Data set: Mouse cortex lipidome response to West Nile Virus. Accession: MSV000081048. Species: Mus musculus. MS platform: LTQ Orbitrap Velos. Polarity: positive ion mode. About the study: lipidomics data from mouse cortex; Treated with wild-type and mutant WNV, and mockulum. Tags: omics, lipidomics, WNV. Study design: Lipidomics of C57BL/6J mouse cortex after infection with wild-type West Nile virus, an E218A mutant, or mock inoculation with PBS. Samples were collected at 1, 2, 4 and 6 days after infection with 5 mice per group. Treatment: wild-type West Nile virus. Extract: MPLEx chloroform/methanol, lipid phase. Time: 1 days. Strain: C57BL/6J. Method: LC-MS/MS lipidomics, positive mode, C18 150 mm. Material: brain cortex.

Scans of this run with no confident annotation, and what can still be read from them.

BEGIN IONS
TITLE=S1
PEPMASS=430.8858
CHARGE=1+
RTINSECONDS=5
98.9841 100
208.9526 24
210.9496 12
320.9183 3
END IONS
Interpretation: Reads as inorganic or metal-containing ion. Confidence 0.80.

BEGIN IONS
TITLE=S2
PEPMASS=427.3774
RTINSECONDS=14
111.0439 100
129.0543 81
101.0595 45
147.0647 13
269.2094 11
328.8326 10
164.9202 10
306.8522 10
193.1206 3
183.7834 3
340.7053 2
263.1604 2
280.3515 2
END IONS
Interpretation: C26H51O4+; most likely C26H50O4 as [M+H]+. No structure assigned. Confidence 0.98.
Possible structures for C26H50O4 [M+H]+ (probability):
  bis(8-methylnonyl) hexanedioate, CC(C)CCCCCCCOC(=O)CCCCC(=O)OCCCCCCCC(C)C (0.21)
  didecyl hexanedioate, CCCCCCCCCCOC(=O)CCCCC(=O)OCCCCCCCCCC (0.08)
  bis(5-methyl-2-propan-2-ylhexyl) hexanedioate, CC(C)CCC(COC(=O)CCCCC(=O)OCC(CCC(C)C)C(C)C)C(C)C (0.03)
  none of these (0.68)

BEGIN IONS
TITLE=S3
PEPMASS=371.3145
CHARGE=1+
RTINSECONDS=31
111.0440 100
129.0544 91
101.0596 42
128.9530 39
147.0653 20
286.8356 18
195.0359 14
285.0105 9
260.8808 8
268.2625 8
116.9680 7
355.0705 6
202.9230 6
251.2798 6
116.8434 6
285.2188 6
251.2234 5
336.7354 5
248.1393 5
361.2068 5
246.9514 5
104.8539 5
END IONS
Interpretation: Likely Di(2-ethylhexyl) adipate, CCCCC(CC)COC(=O)CCCCC(=O)OCC(CC)CCCC (C22H42O4, [M+H]+). A better scan would help confirm this. Confidence 0.70.
Possible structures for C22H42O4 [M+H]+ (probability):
  Di(2-ethylhexyl) adipate, CCCCC(CC)COC(=O)CCCCC(=O)OCC(CC)CCCC (0.70)
  Dioctyl adipate, CCCCCCCCOC(=O)CCCCC(=O)OCCCCCCCC (0.06)
  none of these (0.24)

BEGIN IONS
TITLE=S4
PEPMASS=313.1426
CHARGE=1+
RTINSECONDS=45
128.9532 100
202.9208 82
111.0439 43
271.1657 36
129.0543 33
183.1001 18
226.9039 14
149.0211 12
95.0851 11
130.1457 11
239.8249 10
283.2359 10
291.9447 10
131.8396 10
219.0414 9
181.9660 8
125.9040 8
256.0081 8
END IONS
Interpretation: Ion formula probably C19H21O4+. A better scan would help confirm this.

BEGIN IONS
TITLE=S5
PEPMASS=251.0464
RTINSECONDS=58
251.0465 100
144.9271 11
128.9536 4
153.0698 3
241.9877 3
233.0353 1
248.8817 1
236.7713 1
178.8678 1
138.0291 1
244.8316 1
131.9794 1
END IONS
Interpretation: Reads as inorganic or metal-containing ion. Confidence 0.80.

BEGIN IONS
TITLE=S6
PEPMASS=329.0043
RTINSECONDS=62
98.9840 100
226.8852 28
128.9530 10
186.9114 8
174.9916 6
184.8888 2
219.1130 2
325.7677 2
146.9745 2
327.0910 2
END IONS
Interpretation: Reads as inorganic or metal-containing ion. Confidence 0.80.

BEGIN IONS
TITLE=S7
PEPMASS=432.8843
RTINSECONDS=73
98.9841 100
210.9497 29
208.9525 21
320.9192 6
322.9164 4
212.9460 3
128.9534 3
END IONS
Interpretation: Reads as inorganic or metal-containing ion. Confidence 0.80.

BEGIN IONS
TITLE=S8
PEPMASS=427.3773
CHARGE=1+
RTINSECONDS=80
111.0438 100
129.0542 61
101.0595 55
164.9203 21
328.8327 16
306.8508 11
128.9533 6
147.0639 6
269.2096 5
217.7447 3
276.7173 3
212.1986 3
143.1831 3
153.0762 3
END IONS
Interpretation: C26H51O4+; most likely C26H50O4 as [M+H]+. No structure assigned. Class: Fatty Acyls. Confidence 0.97.
Possible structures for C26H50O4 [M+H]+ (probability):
  bis(8-methylnonyl) hexanedioate, CC(C)CCCCCCCOC(=O)CCCCC(=O)OCCCCCCCC(C)C (0.21)
  didecyl hexanedioate, CCCCCCCCCCOC(=O)CCCCC(=O)OCCCCCCCCCC (0.08)
  bis(5-methyl-2-propan-2-ylhexyl) hexanedioate, CC(C)CCC(COC(=O)CCCCC(=O)OCC(CCC(C)C)C(C)C)C(C)C (0.03)
  none of these (0.68)

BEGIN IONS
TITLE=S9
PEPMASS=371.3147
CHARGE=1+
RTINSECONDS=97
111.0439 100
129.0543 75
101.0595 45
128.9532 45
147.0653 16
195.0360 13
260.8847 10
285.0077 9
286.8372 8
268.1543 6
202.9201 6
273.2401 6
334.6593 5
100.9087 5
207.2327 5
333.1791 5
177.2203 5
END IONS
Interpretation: Tentatively Di(2-ethylhexyl) adipate, CCCCC(CC)COC(=O)CCCCC(=O)OCC(CC)CCCC (C22H42O4, [M+H]+). A better scan would help confirm this. Confidence 0.52.
Possible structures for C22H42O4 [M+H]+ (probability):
  Di(2-ethylhexyl) adipate, CCCCC(CC)COC(=O)CCCCC(=O)OCC(CC)CCCC (0.52)
  Dioctyl adipate, CCCCCCCCOC(=O)CCCCC(=O)OCCCCCCCC (0.09)
  none of these (0.39)

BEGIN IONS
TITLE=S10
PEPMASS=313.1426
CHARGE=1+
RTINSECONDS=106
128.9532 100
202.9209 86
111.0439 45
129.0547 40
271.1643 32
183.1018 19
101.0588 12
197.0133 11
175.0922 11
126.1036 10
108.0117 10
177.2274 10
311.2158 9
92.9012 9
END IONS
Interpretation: Ion formula probably C19H21O4+. A better scan would help confirm this.

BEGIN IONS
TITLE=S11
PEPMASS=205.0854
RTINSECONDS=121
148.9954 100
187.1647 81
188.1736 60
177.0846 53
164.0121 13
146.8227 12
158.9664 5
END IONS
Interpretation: Ion formula probably C12H13O3+. A better scan would help confirm this. Some main peaks are unassigned, so the spectrum may be mixed.

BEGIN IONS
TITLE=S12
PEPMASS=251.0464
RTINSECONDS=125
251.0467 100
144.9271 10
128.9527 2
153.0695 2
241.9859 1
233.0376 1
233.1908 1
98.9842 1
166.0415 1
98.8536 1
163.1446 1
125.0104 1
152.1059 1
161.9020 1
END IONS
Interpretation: Reads as inorganic or metal-containing ion. Confidence 0.80.

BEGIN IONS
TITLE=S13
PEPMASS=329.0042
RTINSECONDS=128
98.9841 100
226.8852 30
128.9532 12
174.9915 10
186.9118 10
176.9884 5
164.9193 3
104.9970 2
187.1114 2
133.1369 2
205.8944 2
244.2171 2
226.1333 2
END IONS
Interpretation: Reads as inorganic or metal-containing ion. Confidence 0.80.

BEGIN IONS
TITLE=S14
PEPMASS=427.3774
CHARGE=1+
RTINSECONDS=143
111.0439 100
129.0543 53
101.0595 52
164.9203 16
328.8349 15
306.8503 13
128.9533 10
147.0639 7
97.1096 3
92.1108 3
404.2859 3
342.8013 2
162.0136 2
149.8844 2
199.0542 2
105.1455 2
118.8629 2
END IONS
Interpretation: By mass alone: 129.0543 C6H9O3+, 111.0439 C6H7O2+, 101.0595 C5H9O2+. Candidate ion formulas, none certain: C26H51O4+ 0.54. Top candidate: [M+H]+ of C26H50O4. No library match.

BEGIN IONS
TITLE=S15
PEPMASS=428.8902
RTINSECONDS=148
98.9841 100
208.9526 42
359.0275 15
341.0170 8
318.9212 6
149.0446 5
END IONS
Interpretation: Likely Tris(1,3-dichloro-2-propyl) phosphate, O=P(OC(CCl)CCl)(OC(CCl)CCl)OC(CCl)CCl or a close isomer (C9H15Cl6O4P, [M+H]+). Confidence 0.77.
Possible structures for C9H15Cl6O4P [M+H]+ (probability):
  Tris(1,3-dichloro-2-propyl) phosphate, O=P(OC(CCl)CCl)(OC(CCl)CCl)OC(CCl)CCl (0.40)
  none of these (0.60)

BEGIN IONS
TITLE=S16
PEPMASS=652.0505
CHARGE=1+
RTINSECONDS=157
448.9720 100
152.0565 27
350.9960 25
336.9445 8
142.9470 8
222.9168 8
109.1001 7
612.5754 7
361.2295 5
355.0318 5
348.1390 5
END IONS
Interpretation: Reads as inorganic or metal-containing ion. Confidence 0.80.

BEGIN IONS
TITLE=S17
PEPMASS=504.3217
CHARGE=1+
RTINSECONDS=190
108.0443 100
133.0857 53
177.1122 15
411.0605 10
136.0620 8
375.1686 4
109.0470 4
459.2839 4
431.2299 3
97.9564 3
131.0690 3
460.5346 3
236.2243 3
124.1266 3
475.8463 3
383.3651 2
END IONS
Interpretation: By mass alone: 133.0857 C6H13O3+, 108.0443 C6H6NO+. Commonly read as 133.0857 (polyethylene glycol unit), though other structures fit. No confident formula. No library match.

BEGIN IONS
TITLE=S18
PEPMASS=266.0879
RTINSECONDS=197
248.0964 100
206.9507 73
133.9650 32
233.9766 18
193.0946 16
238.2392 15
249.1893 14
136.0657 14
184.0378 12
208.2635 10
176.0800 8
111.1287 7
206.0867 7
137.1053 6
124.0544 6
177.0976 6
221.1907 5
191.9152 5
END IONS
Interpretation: Composition C10H12N5O4+; not identified further. A better scan would help confirm this. Some main peaks are unassigned, so the spectrum may be mixed.

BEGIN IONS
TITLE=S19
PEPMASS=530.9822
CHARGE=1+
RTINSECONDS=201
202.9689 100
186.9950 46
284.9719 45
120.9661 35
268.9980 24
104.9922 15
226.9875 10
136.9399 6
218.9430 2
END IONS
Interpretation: Reads as inorganic or metal-containing ion. Confidence 0.80.

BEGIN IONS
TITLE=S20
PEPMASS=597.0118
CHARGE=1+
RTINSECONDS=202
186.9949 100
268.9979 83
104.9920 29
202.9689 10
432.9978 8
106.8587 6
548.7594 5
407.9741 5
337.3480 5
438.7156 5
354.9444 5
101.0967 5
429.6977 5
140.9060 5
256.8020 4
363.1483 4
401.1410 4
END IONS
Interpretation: Reads as salt cluster ion (C14H21O14Na8+). Confidence 0.94.

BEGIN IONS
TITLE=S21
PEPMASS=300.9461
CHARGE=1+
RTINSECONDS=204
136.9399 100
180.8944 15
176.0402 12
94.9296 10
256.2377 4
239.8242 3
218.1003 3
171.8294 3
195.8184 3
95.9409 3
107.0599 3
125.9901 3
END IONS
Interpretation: Reads as inorganic or metal-containing ion. Confidence 0.65.

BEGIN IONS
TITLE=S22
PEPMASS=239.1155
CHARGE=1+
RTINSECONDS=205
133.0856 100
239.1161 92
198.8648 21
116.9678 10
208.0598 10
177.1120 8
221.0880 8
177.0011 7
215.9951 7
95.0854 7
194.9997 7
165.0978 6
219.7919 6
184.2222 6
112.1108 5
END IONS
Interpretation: By mass alone: 133.0856 C6H13O3+, 95.0854 C7H11+. Commonly read as 133.0856 (polyethylene glycol unit), though other structures fit. No confident formula. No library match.
